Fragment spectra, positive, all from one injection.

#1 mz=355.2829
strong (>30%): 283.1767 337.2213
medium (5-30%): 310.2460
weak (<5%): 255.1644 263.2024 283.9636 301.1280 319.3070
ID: The ion is C21H39O4+. This scan alone may not settle the call. Some main peaks are unassigned, so the spectrum may be mixed. Retention time: 27.8 min.

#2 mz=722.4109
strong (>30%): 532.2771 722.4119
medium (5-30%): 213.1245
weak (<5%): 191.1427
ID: [M+Na]+ of C42H57N3O6; best candidate, uncertain: Antioxidant TH-1790, Cc1cc(C(C)(C)C)c(O)c(C)c1Cn1c(=O)n(Cc2c(C)cc(C(C)(C)C)c(O)c2C)c(=O)n(Cc2c(C)cc(C(C)(C)C)c(O)c2C)c1=O. Class: Benzene and substituted derivatives. Retention time: 28.9 min.
Candidates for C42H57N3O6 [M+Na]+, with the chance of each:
  Antioxidant TH-1790, Cc1cc(C(C)(C)C)c(O)c(C)c1Cn1c(=O)n(Cc2c(C)cc(C(C)(C)C)c(O)c2C)c(=O)n(Cc2c(C)cc(C(C)(C)C)c(O)c2C)c1=O (0.57)
  CCc1cc(Cn2c(=O)n(Cc3cc(CC)c(O)c(C(C)(C)C)c3)c(=O)n(Cc3cc(CC)c(O)c(C(C)(C)C)c3)c2=O)cc(C(C)(C)C)c1O (0.04)
  CC(C)c1cc(Cn2c(=O)n(Cc3cc(C(C)C)c(O)c(C(C)C)c3)c(=O)n(Cc3cc(C(C)C)c(O)c(C(C)C)c3)c2=O)cc(C(C)C)c1O (0.04)
  something else (0.35)
Peaks:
  191.1427 = C13H19O+
  213.1245 = C13H18NaO+
  722.4119 = C42H57N3NaO6+ (precursor)

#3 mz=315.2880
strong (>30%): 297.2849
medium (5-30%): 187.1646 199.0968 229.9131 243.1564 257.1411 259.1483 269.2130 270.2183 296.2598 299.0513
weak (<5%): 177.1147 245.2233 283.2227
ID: Best ion formula, uncertain: C19H39O3+. This scan alone may not settle the call. Some main peaks are unassigned, so the spectrum may be mixed. Retention time: 28.0 min.

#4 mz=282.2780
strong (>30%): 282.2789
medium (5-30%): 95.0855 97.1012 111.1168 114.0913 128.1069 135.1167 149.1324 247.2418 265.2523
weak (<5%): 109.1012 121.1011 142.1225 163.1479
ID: Tentatively the lipid FA 18:1 amide (C18H35NO, [M+H]+). Retention time: 28.3 min.
Peaks:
  95.0855 = C7H11+ (C11H25NO lost)
  97.1012 = C7H13+ (C11H23NO lost)
  109.1012 = C8H13+ (C10H23NO lost)
  111.1168 = C8H15+ (C10H21NO lost)
  114.0913 = C6H12NO+ (C12H24 lost)
  121.1011 = C9H13+ (C9H23NO lost)
  128.1069 = C7H14NO+ (C11H22 lost)
  135.1167 = C10H15+ (C8H21NO lost)
  142.1225 = C8H16NO+ (C10H20 lost)
  149.1324 = C11H17+ (C7H19NO lost)
  247.2418 = C18H31+ (H2O + NH3 lost)
  265.2523 = C18H33O+ (NH3 lost)
  282.2789 = C18H36NO+ (precursor)

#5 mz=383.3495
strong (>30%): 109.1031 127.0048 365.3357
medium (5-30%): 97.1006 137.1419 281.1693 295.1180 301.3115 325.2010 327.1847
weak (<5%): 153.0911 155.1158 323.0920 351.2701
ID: Best ion formula, uncertain: C24H47O3+. Retention time: 29.2 min.

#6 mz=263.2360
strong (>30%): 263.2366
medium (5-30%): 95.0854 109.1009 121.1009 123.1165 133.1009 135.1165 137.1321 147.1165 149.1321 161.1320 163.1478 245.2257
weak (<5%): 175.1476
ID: The ion is C18H31O+. Class: Fatty Acyls. Retention time: 28.2 min.
Peaks:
  95.0854 = C7H11+ (C11H20O lost)
  109.1009 = C8H13+ (C10H18O lost)
  121.1009 = C9H13+ (C9H18O lost)
  123.1165 = C9H15+ (C9H16O lost)
  133.1009 = C10H13+ (C8H18O lost)
  135.1165 = C10H15+ (C8H16O lost)
  137.1321 = C10H17+ (C8H14O lost)
  147.1165 = C11H15+ (C7H16O lost)
  149.1321 = C11H17+ (C7H14O lost)
  161.1320 = C12H17+ (C6H14O lost)
  163.1478 = C12H19+ (C6H12O lost)
  175.1476 = C13H19+ (C5H12O lost)
  245.2257 = C18H29+ (H2O lost)
  263.2366 = C18H31O+ (precursor)

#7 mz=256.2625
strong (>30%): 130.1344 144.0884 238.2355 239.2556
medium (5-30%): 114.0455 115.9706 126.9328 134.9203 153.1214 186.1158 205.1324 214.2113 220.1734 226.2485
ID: Best ion formula, uncertain: C16H34NO+. This scan alone may not settle the call. Retention time: 27.9 min.

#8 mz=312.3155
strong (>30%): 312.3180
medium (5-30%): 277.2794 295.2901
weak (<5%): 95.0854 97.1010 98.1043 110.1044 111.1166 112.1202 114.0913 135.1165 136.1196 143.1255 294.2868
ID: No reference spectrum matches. No formula scored well. Losses from the precursor: NH3 to 295.2901, H2O + NH3 to 277.2794. Fragments with one fitting formula: 111.1166 C8H15+, 97.1010 C7H13+, 95.0854 C7H11+. Retention time: 29.3 min.

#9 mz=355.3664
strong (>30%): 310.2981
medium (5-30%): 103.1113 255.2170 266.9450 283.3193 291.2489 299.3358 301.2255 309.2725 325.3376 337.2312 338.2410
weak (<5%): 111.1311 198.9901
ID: The ion is C22H47N2O+. This scan alone may not settle the call. Retention time: 29.2 min.

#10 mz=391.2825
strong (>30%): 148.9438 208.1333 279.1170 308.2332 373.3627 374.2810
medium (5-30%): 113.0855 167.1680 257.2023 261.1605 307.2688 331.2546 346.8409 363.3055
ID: Best ion formula, uncertain: C24H39O4+. Some main peaks are unassigned, so the spectrum may be mixed. Retention time: 27.9 min.

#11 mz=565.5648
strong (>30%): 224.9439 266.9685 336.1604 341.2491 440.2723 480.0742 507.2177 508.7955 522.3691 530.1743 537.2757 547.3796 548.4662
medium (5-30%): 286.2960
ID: The ion is C36H73N2O2+. This scan alone may not settle the call. Retention time: 28.4 min.

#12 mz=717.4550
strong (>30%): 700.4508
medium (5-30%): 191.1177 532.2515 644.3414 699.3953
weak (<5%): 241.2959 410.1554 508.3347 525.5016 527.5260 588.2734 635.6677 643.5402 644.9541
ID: [M+NH4]+ of C42H57N3O6, probably Antioxidant TH-1790, Cc1cc(C(C)(C)C)c(O)c(C)c1Cn1c(=O)n(Cc2c(C)cc(C(C)(C)C)c(O)c2C)c(=O)n(Cc2c(C)cc(C(C)(C)C)c(O)c2C)c1=O. This scan alone may not settle the call. Retention time: 28.9 min.
Candidates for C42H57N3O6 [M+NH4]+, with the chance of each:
  Antioxidant TH-1790, Cc1cc(C(C)(C)C)c(O)c(C)c1Cn1c(=O)n(Cc2c(C)cc(C(C)(C)C)c(O)c2C)c(=O)n(Cc2c(C)cc(C(C)(C)C)c(O)c2C)c1=O (0.76)
  something else (0.24)
Peaks:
  191.1177 = C11H15N2O+
  700.4508 = C42H60N4O5+•

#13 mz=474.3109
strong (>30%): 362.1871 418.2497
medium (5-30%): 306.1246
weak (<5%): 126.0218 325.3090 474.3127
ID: Best ion formula, uncertain: C28H45NO3P+. Class: Benzene and substituted derivatives. Retention time: 28.9 min.
Candidates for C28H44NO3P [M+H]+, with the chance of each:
  CC(C)(C)c1ccc(OP(N)(=O)Oc2ccc(C(C)(C)C)cc2C(C)(C)C)c(C(C)(C)C)c1 (in silico) (0.18)
  something else (0.82)
Peaks:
  306.1246 = C16H21NO3P+ (C12H24 lost)
  362.1871 = C20H29NO3P+ (C8H16 lost)
  418.2497 = C24H37NO3P+ (C4H8 lost)
  474.3127 = C28H45NO3P+ (precursor)

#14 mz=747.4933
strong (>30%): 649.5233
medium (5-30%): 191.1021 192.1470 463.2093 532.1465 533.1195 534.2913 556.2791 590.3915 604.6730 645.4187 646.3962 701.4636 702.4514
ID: Best ion formula, uncertain: C41H73NaO8P+. This scan alone may not settle the call. Some main peaks are unassigned, so the spectrum may be mixed. Retention time: 29.1 min.

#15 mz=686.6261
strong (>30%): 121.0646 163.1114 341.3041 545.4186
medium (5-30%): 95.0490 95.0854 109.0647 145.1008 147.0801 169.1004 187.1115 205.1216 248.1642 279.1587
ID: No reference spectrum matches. No formula scored well. Fragments with one fitting formula: 169.1004 C13H13+, 145.1008 C11H13+, 109.0647 C7H9O+, 95.0854 C7H11+. Retention time: 28.4 min.

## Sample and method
Source: Mus musculus
MS platform: LTQ Orbitrap Velos
Method: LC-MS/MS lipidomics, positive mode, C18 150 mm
Extract: MPLEx chloroform/methanol, lipid phase
Time: 1 days
Strain: C57BL/6J
Material: brain cortex
Treatment: mock (PBS)
Study: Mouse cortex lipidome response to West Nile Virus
